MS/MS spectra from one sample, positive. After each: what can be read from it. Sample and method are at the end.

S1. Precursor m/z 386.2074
83.0507	7
133.0650	10	C9H9O+
175.0157	5	C6H8O4P+
230.2479	33
257.0559	10	C11H14O5P+
313.1208	88	C15H22O5P+ (C4H11N lost)
369.1844	100	C19H30O5P+ (NH3 lost)
386.2101	16	C19H33NO5P+ precursor
Call: Ion formula probably C19H33NO5P+. Retention time: 0.9 min.

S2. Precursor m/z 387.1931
175.0155	39
231.0795	6
242.2473	5
275.0685	9	C13H11N2O5+
281.1377	6	C15H21O5+
290.2693	21
313.1204	20	C17H17N2O4+ (C4H10O lost)
314.1230	10
331.1307	92	C17H19N2O5+ (C4H8 lost)
369.1841	11	C21H25N2O4+ (H2O lost)
370.1858	17
387.1934	100	C21H27N2O5+ precursor
Call: Ion formula probably C21H27N2O5+. A better scan would help confirm this. Retention time: 0.8 min.

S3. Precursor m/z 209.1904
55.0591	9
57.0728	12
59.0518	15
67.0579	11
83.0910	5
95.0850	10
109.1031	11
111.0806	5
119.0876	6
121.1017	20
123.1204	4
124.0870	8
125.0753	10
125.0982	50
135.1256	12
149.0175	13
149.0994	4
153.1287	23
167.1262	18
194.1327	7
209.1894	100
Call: Ion formula C14H25O+; adduct and structure open. Retention time: 0.8 min.

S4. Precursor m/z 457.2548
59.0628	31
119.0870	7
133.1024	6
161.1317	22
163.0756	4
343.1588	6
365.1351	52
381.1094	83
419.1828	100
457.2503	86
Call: Small ions: 133.1024 C10H13+, 119.0870 C9H11+. Retention time: 0.9 min.

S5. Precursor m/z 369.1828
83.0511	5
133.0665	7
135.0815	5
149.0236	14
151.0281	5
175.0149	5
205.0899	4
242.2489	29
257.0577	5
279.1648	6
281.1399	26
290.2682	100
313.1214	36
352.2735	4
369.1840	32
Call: Ion formula probably C21H25N2O4+. A better scan would help confirm this. Much of the strong signal is not assigned to this ion. Retention time: 0.8 min.

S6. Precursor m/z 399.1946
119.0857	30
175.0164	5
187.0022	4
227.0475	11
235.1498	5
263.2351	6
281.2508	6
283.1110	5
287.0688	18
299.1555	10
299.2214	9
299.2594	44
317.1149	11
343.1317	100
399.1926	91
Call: Neutral losses: C4H8 to 343.1317. Small ions: 119.0857 C9H11+. Retention time: 0.9 min.

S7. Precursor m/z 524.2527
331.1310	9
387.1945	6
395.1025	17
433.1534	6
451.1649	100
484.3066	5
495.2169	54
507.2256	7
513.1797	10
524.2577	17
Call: Ion formula probably C26H38NO10+. Another ion of the same compound would help confirm this. Much of the strong signal is not assigned to this ion. Retention time: 0.9 min.

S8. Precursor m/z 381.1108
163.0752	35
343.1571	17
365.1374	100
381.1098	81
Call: Ion formula probably C20H22KO5+. Another ion of the same compound would help confirm this. Much of the strong signal is not assigned to this ion. Retention time: 0.9 min.

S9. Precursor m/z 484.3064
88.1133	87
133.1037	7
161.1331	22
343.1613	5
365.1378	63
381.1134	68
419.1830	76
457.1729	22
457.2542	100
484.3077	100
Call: Small ions: 161.1331 C12H17+, 88.1133 C5H14N+. Retention time: 0.9 min.

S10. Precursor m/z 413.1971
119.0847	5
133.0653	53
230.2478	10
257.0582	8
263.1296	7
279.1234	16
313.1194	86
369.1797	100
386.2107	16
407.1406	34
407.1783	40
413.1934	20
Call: Ion formula probably C24H29O6+. A better scan would help confirm this. Much of the strong signal is not assigned to this ion. Retention time: 0.9 min.

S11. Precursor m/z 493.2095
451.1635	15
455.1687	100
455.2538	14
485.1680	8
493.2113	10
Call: Neutral losses: C3H6 to 451.1635. Ranked ion formulas (unconfirmed): C26H29N4O6+ (58% of fragment height). Retention time: 0.9 min.

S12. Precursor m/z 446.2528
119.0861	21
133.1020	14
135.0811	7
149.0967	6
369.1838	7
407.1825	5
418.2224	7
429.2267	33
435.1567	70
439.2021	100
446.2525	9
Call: Neutral losses: NH3 to 429.2267. Small ions: 133.1020 C10H13+, 119.0861 C9H11+. Retention time: 0.9 min.

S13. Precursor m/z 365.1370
163.0754	100	C10H11O2+
343.1546	19
360.1806	4
365.1375	73	C20H22NaO5+ precursor
Call: [M+Na]+ of C20H22O5; a weak lead is Di(propylene glycol) dibenzoate, CC(COCC(C)OC(=O)c1ccccc1)OC(=O)c1ccccc1 or something close to it. Another ion of the same compound would help confirm this. Retention time: 0.9 min.

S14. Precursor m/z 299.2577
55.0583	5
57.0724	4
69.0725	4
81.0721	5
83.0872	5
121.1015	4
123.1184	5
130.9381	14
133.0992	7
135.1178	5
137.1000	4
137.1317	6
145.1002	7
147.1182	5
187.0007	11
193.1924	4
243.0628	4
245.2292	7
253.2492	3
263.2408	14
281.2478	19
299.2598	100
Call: Ion formula probably C18H35O3+. A better scan would help confirm this. Retention time: 0.9 min.

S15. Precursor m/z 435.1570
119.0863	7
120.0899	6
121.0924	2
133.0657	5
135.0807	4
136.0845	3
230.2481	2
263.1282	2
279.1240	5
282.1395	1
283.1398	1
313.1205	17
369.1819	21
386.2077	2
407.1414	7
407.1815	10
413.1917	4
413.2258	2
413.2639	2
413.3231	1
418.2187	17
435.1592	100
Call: Ion formula probably C24H28KO5+. Another ion of the same compound would help confirm this. Retention time: 0.9 min.

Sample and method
Sample origin: Mus musculus
Material: retinal tissue
Genotype: wild type
Time: 1 year old
Title: Metabolomics Workbench ST000682 - GNPS - Retinal tissue knockout to study efflux of cholesterol (AGCA1/G1 double KO - TY and LysM cre) - part II
MassIVE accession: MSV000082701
